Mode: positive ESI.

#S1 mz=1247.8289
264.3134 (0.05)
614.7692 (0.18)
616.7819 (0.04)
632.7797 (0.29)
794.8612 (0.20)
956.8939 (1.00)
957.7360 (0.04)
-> C65H119N2O20+; most likely C65H120N2O21 as [M+H-H2O]+. No structure assigned. Class: Sphingolipids. This scan alone may not settle the call. Estimated probability 0.88. Retention time: 3424 s.
Candidates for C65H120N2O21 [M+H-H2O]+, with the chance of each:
43% GM3 d18:1/24:0, CCCCCCCCCCCCCC=CC(O)C(COC1OC(CO)C(OC2OC(CO)C(O)C(OC3(C(=O)O)CC(O)C(NC(C)=O)C(C(O)C(O)CO)O3)C2O)C(O)C1O)NC(=O)CCCCCCCCCCCCCCCCCCCCCCC
57% not listed

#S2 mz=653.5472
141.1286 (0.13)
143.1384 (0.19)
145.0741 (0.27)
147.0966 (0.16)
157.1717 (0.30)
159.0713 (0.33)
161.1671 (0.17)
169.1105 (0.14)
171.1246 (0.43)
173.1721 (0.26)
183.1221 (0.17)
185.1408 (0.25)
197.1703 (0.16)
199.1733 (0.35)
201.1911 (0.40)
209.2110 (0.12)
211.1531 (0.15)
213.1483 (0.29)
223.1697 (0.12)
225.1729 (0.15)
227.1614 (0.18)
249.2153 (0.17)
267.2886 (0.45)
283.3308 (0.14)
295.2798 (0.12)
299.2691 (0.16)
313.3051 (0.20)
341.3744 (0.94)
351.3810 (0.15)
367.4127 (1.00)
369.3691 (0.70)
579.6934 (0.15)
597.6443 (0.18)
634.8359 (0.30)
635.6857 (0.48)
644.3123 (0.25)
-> Ion formula C43H73O4+; adduct and structure open. This scan alone may not settle the call. Much of the strong signal is not assigned to this ion. Retention time: 3425 s.

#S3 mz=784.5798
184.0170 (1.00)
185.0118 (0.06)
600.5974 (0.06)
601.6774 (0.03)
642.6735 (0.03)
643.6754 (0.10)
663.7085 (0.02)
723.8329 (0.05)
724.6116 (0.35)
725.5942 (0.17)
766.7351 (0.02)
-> Ion formula C44H83NO8P+; adduct and structure open. This scan alone may not settle the call. Retention time: 3425 s.

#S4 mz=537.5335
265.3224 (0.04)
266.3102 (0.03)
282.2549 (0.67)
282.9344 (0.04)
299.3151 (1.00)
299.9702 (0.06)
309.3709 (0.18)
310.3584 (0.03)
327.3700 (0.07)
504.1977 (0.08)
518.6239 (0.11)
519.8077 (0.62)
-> Ion formula C34H69N2O2+; adduct and structure open. This scan alone may not settle the call. Much of the strong signal is not assigned to this ion. Retention time: 3427 s.

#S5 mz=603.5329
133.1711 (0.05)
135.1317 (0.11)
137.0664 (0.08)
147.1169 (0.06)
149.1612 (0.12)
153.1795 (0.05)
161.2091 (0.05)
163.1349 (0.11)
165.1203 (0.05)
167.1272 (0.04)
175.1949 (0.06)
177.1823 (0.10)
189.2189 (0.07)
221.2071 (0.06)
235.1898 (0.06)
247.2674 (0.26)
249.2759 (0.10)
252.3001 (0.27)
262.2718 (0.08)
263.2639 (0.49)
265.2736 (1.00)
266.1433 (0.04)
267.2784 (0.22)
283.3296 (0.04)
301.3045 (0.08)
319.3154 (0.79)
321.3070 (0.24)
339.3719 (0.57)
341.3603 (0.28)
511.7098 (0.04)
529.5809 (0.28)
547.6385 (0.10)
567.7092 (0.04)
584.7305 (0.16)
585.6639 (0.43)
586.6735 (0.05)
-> Tentative composition C39H71O4+. This scan alone may not settle the call. Much of the strong signal is not assigned to this ion. Retention time: 3435 s.

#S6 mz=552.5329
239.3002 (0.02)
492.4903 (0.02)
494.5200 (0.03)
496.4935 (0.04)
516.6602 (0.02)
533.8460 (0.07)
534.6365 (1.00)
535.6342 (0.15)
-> Tentative composition C35H70NO3+. This scan alone may not settle the call. Retention time: 3436 s.

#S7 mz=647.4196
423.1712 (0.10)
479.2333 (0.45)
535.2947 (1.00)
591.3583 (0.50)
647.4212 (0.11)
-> Tentative formulas, best first: C41H60O4P+ (score 0.23, explains 100%). Neutral losses: C4H8 to 591.3583. Retention time: 3436 s.

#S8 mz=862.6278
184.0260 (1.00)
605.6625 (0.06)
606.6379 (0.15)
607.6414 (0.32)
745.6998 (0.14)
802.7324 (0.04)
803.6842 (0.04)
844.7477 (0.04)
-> Tentative composition C50H89NO8P+. This scan alone may not settle the call. Much of the strong signal is not assigned to this ion. Retention time: 3439 s.

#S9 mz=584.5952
242.2472 (0.06) C15H32NO+
256.2627 (0.06) C16H34NO+
270.2785 (0.06) C17H36NO+
282.3150 (0.07) C19H40N+
284.2940 (0.11) C18H38NO+
296.3304 (1.00) C20H42N+
299.3177 (0.09)
310.3098 (0.13) C20H40NO+
328.3206 (0.07) C20H42NO2+
352.3924 (0.06) C24H50N+
394.4399 (0.14) C27H56N+
408.4554 (0.27) C28H58N+
410.4346 (0.07) C27H56NO+
422.4710 (0.13) C29H60N+
424.4506 (0.09) C28H58NO+
426.4295 (0.07) C27H56NO2+
436.4872 (0.11) C30H62N+
438.4666 (0.08) C29H60NO+
440.4453 (0.43) C28H58NO2+
450.5030 (0.11) C31H64N+
452.4821 (0.07) C30H62NO+
454.4610 (0.63) C29H60NO2+
464.5194 (0.11) C32H66N+
466.4976 (0.07) C31H64NO+
468.4769 (0.58) C30H62NO2+
480.5124 (0.08) C32H66NO+
482.4919 (0.54) C31H64NO2+
496.5081 (0.52) C32H66NO2+ (C5H12O lost)
506.5674 (0.07) C35H72N+ (C2H6O3 lost)
510.5238 (0.50) C33H68NO2+ (C4H10O lost)
524.5391 (0.41) C34H70NO2+ (C3H8O lost)
538.5545 (0.31) C35H72NO2+ (C2H6O lost)
550.5904 (0.08)
552.5699 (0.10) C36H74NO2+ (CH4O lost)
566.5859 (0.23) C37H76NO2+ (H2O lost)
584.5974 (0.21) C37H78NO3+ precursor
-> Tentative composition C37H78NO3+. Estimated probability 0.64. Retention time: 3441 s.

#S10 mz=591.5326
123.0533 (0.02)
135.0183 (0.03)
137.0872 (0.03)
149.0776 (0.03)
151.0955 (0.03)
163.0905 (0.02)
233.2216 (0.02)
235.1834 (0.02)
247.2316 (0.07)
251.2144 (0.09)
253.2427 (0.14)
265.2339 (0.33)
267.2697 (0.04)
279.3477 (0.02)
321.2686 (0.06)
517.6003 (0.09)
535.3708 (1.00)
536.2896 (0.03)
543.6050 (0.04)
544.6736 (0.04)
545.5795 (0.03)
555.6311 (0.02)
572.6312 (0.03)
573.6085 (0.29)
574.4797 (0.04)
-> Ion formula C38H71O4+; adduct and structure open. This scan alone may not settle the call. Much of the strong signal is not assigned to this ion. Retention time: 3442 s.

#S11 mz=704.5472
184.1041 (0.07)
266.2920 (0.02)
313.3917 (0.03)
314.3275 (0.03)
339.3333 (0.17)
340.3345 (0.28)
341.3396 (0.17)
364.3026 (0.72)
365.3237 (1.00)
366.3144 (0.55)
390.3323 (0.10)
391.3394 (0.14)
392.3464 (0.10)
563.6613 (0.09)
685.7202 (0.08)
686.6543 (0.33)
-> Tentative composition C39H77NO7P+. The selected precursor is its M+2 isotope peak. Retention time: 3454 s.

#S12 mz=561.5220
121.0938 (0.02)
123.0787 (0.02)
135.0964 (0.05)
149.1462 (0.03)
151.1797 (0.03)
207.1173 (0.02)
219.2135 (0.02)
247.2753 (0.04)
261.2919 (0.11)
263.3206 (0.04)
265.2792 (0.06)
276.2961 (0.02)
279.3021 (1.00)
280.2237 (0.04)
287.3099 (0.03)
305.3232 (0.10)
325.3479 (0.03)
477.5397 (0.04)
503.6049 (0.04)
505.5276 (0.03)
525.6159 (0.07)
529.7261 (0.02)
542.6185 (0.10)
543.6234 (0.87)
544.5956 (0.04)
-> Tentative composition C37H69O3+. This scan alone may not settle the call. Retention time: 3460 s.

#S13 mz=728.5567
339.3966 (0.24) C24H51+
390.3843 (1.00)
391.1407 (0.07)
587.6840 (0.04)
710.7314 (0.12)
-> Tentatively the lipid PE 36:1 (C41H80NO8P, [M+H-H2O]+). Estimated probability 0.52. Retention time: 3466 s.

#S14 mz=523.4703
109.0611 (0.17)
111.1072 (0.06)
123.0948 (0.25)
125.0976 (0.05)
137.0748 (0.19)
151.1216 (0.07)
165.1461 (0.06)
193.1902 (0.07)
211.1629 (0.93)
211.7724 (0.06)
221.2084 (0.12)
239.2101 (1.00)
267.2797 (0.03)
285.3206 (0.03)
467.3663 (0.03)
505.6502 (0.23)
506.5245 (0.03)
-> Ion formula C33H63O4+; adduct and structure open. This scan alone may not settle the call. Retention time: 3479 s.

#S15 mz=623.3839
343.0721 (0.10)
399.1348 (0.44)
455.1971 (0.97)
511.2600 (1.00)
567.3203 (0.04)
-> Tentative formulas, best first: C38H56O5P+ (score 0.20, explains 100%). Retention time: 3482 s.

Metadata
Organism: Homo sapiens
Instrument: LTQ Orbitrap Velos
Study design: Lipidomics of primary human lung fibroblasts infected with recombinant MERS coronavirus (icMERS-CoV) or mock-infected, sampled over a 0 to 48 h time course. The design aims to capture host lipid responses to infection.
Treatment: mock infection (control)
Method: lipidomics LC-MS/MS, HSST3 column, positive mode
Time: 48 h
Material: primary lung fibroblasts
Project: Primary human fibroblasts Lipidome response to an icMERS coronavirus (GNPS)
